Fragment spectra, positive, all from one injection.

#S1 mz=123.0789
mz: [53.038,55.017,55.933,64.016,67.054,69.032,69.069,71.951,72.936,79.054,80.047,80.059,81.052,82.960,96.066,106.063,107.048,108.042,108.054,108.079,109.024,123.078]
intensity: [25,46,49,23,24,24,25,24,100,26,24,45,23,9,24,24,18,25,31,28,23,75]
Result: Composition C8H11O+; not identified further. This scan alone may not settle the call. Some main peaks are unassigned, so the spectrum may be mixed. It comes off at 27.9 min.

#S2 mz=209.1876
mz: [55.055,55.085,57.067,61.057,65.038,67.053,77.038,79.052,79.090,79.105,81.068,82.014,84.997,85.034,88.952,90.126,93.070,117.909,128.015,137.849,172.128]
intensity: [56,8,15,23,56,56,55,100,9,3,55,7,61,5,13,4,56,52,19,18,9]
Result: Tentative composition C14H25O+. Some main peaks are unassigned, so the spectrum may be mixed. It comes off at 28.0 min.

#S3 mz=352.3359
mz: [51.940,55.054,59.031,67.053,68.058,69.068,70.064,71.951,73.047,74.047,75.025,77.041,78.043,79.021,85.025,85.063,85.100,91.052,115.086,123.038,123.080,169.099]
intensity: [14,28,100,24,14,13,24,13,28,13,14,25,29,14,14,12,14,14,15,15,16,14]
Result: Small ions: 123.080 C8H11O+, 115.086 C5H11N2O+, 85.100 C6H13+, 70.064 C4H8N+, 67.053 C5H7+, 55.054 C4H7+. It comes off at 28.1 min.

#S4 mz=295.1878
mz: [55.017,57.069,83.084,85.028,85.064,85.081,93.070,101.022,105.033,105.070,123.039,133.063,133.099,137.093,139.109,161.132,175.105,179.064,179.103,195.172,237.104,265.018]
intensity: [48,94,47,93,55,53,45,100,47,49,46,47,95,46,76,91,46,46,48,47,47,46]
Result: Composition C17H27O4+; not identified further. It comes off at 28.3 min.

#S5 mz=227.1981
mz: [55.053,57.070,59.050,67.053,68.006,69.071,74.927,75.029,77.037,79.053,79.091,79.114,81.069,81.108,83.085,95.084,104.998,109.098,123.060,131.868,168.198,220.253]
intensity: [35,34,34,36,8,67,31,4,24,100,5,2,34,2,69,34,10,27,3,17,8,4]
ann: ["C4H7+","C4H9+",null,"C5H7+",null,null,null,null,"C6H5+","C6H7+",null,null,"C6H9+",null,"C6H11+",null,null,null,null,null,null,null]
Result: Likely the lipid FA 14:1 (C14H26O2, [M+H]+). It comes off at 28.5 min.

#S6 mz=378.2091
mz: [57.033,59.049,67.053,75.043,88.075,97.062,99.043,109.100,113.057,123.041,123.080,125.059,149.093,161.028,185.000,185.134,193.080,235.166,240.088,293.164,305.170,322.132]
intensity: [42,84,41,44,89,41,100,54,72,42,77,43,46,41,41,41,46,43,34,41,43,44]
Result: Tentative composition C17H32NO8+. This spectrum alone may not be enough to confirm it. It comes off at 28.5 min.

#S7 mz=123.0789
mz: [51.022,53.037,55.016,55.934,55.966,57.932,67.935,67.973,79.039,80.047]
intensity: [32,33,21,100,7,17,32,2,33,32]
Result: Tentative composition C8H11O+. This scan alone may not settle the call. Some main peaks are unassigned, so the spectrum may be mixed. It comes off at 28.8 min.

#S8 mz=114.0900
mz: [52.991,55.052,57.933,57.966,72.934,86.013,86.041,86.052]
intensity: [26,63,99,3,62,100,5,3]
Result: Composition C6H12NO+; not identified further. This scan alone may not settle the call. Some main peaks are unassigned, so the spectrum may be mixed. It comes off at 28.8 min.

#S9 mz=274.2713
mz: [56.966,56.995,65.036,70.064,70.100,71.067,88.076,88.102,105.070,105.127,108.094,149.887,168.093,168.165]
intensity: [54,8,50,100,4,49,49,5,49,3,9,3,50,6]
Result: Tentative composition C16H36NO2+. This scan alone may not settle the call. Some main peaks are unassigned, so the spectrum may be mixed. It comes off at 29.0 min.

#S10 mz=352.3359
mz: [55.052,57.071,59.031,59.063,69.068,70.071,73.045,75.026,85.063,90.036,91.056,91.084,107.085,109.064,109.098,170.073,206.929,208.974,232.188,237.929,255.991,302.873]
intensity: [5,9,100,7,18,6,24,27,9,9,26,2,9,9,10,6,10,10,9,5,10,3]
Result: Small ions: 107.085 C8H11+, 69.068 C5H9+. It comes off at 29.1 min.

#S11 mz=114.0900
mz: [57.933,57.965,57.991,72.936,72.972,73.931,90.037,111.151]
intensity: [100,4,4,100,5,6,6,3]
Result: Composition C6H12NO+; not identified further. This scan alone may not settle the call. Some main peaks are unassigned, so the spectrum may be mixed. It comes off at 29.3 min.

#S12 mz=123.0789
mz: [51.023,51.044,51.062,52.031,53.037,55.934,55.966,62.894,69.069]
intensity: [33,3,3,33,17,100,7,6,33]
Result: Composition C8H11O+; not identified further. This scan alone may not settle the call. Some main peaks are unassigned, so the spectrum may be mixed. It comes off at 29.7 min.

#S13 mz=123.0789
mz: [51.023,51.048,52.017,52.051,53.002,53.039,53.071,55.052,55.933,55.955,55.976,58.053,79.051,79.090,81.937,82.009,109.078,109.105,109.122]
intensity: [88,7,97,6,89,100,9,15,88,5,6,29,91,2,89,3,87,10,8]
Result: Likely formula C8H10O ([M+H]+, ion C8H11O+). Some main peaks are unassigned, so the spectrum may be mixed. It comes off at 30.2 min.

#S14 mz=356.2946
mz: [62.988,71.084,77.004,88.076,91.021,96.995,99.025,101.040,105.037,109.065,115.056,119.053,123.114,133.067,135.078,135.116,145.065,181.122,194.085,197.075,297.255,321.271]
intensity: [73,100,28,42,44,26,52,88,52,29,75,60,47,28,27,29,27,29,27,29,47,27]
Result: Small ions: 135.116 C10H15+, 109.065 C7H9O+, 88.076 C4H10NO+, 71.084 C5H11+. It comes off at 30.4 min.

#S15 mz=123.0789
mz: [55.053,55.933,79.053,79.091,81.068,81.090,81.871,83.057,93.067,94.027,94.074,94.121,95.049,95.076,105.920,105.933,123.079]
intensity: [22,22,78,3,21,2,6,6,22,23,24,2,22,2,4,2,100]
ann: ["C4H7+",null,"C6H7+",null,null,null,null,null,null,null,null,null,"C6H7O+",null,null,null,"C8H11O+ precursor"]
Result: Tentative composition C8H11O+. It comes off at 30.8 min.

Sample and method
MS platform: 6520 Quadrupole Time-of-Flight LC/MS
Run type: blank
Dataset: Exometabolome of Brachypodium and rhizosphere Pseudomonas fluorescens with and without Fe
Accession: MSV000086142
